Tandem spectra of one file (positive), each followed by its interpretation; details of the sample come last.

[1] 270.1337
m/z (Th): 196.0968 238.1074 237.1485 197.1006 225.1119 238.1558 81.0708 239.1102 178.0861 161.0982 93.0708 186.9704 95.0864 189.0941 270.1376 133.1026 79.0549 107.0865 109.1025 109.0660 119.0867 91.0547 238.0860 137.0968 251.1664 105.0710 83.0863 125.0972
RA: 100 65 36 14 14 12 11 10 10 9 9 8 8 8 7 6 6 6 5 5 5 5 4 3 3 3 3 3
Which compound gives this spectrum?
Tentative composition C13H20NO5+. Confidence 0.60. It comes off at 4.6 min.
Fragment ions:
79.0549 C6H7+
81.0708 C6H9+
91.0547 C7H7+
93.0708 C7H9+
95.0864 C7H11+
107.0865 C8H11+
109.0660 C7H9O+
119.0867 C9H11+
178.0861 C10H12NO2+
196.0968 C10H14NO3+
225.1119 C12H17O4+
238.1074 C12H16NO4+

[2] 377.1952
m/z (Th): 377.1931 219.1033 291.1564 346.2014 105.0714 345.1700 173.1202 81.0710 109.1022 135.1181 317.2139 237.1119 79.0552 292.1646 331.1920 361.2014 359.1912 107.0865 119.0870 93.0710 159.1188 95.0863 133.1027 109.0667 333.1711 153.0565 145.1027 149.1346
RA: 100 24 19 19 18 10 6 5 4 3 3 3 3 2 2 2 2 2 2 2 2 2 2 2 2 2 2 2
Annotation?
Tentative composition C19H30NaO6+. A better scan would help confirm this. It comes off at 4.6 min.

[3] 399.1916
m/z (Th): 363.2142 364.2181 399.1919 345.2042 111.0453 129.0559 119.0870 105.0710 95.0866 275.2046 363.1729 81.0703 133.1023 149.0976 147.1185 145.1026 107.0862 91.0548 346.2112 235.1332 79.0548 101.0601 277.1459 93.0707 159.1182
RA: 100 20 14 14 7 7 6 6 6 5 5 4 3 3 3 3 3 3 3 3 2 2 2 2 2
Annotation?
Ion C19H33ClNaO5+, likely [M+Na]+ of C19H33ClO5; structure open. Confidence 0.79. It comes off at 4.6 min.
Possible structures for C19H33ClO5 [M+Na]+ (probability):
O=C(O)CCCCCCC1C(O)CC(O)C1C(O)=CCCCCCCl, p=7%
O=C(O)CCCCCCC1C(O)CC(O)C1C=CC(O)CCCCCl, p=4%
none of these, p=89%
Fragment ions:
81.0703 C6H9+
95.0866 C7H11+
105.0710 C8H9+
129.0559 C6H9O3+
363.2142 C19H32NaO5+
399.1919 precursor

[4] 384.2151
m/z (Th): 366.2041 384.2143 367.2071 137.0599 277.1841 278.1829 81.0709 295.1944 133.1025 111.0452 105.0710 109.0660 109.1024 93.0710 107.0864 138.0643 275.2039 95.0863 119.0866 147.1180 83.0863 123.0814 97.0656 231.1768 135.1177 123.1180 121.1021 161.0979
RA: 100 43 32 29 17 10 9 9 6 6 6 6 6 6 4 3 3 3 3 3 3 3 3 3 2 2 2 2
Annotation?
Ion C21H31NNaO4+, likely [M+Na]+ of C21H31NO4; structure open. A better scan would help confirm this. Confidence 0.73. It comes off at 4.6 min.
Fragment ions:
81.0709 C6H9+
93.0710 C7H9+
105.0710 C8H9+
107.0864 C8H11+
109.0660 C7H9O+
109.1024 C8H13+
111.0452 C6H7O2+
137.0599 C8H9O2+
277.1841 C20H23N+•
366.2041 C21H29NNaO3+
384.2143 precursor

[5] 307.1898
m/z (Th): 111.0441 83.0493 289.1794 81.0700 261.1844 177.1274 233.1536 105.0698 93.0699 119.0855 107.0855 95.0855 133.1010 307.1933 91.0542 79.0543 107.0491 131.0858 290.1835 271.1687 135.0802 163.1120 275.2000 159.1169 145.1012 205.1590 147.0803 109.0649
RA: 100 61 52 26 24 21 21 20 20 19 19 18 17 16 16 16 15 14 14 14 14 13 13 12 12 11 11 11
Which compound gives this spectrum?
A weak lead: FA 18:5;O2, C18H26O4, [M+H]+. Confidence 0.50. It comes off at 4.6 min.
Fragment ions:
79.0543 C6H7+
81.0700 C6H9+
83.0493 C5H7O+
91.0542 C7H7+
93.0699 C7H9+
95.0855 C7H11+
105.0698 C8H9+
107.0491 C7H7O+
107.0855 C8H11+
109.0649 C7H9O+
111.0441 C6H7O2+
119.0855 C9H11+
131.0858 C10H11+
133.1010 C10H13+
135.0802 C9H11O+
145.1012 C11H13+
147.0803 C10H11O+
159.1169 C12H15+
163.1120 C11H15O+
177.1274 C12H17O+
205.1590 C14H21O+
233.1536 C15H21O2+
261.1844 C17H25O2+
271.1687 C18H23O2+
289.1794 C18H25O3+
307.1933 precursor

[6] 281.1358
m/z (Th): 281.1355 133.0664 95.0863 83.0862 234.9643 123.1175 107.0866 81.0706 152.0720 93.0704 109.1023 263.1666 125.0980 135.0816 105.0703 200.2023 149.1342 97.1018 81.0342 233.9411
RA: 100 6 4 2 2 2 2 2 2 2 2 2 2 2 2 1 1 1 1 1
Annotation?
Fragments with one fitting formula: 123.1175 C9H15+, 109.1023 C8H13+, 107.0866 C8H11+, 105.0703 C8H9+, 97.1018 C7H13+, 95.0863 C7H11+, 93.0704 C7H9+, 83.0862 C6H11+, 81.0706 C6H9+, 81.0342 C5H5O+. No formula scored well. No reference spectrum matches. It comes off at 4.6 min.

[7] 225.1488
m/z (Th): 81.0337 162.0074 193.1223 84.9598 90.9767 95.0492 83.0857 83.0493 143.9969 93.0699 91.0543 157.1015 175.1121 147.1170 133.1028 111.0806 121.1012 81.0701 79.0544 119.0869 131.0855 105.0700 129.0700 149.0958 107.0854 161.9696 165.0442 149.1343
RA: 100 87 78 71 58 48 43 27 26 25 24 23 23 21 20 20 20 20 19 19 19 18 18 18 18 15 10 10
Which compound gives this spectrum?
Ion C13H21O3+, likely [M+H]+ of C13H20O3; structure open. Confidence 0.80. It comes off at 4.6 min.
Possible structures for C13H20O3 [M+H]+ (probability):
methyl 8-(furan-2-yl)octanoate, COC(=O)CCCCCCCc1ccco1, p=38%
none of these, p=62%
Fragment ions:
79.0544 C6H7+
81.0337 C5H5O+
81.0701 C6H9+
83.0493 C5H7O+
83.0857 C6H11+
91.0543 C7H7+
93.0699 C7H9+
95.0492 C6H7O+
105.0700 C8H9+
107.0854 C8H11+
111.0806 C7H11O+
121.1012 C9H13+
129.0700 C10H9+
131.0855 C10H11+
147.1170 C11H15+
149.0958 C10H13O+
157.1015 C12H13+
175.1121 C12H15O+
193.1223 C12H17O2+

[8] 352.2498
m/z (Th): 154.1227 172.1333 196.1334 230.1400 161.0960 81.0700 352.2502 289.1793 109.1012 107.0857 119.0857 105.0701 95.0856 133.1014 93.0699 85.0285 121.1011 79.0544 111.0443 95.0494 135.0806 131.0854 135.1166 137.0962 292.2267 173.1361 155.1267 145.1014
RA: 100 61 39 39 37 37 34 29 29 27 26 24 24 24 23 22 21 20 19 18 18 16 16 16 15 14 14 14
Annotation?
Formula candidates: C20H34NO4+, score 0.50. If C20H34NO4+: peaks explained: 292.2267 C18H30NO2+, 289.1793 C18H25O3+, 230.1400 C11H20NO4+, 196.1334 C11H18NO2+, 172.1333 C9H18NO2+, 161.0960 C11H13O+, 154.1227 C9H16NO+, 145.1014 C11H13+, 137.0962 C9H13O+, 135.1166 C10H15+, 135.0806 C9H11O+, 133.1014 C10H13+, 131.0854 C10H11+, 121.1011 C9H13+, 119.0857 C9H11+, 111.0443 C6H7O2+, 109.1012 C8H13+, 107.0857 C8H11+, 105.0701 C8H9+, 95.0856 C7H11+, 95.0494 C6H7O+, 93.0699 C7H9+, 85.0285 C4H5O2+, 81.0700 C6H9+, 79.0544 C6H7+. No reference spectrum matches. It comes off at 4.7 min.

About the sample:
Organism: Zea mays with Bacillus subtilis
Instrument: Q-Exactive
Preparation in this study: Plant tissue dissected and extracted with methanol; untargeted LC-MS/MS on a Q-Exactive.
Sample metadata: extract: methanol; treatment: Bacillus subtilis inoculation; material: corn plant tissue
Study: Corn-Bacillus Interaction V
Accession: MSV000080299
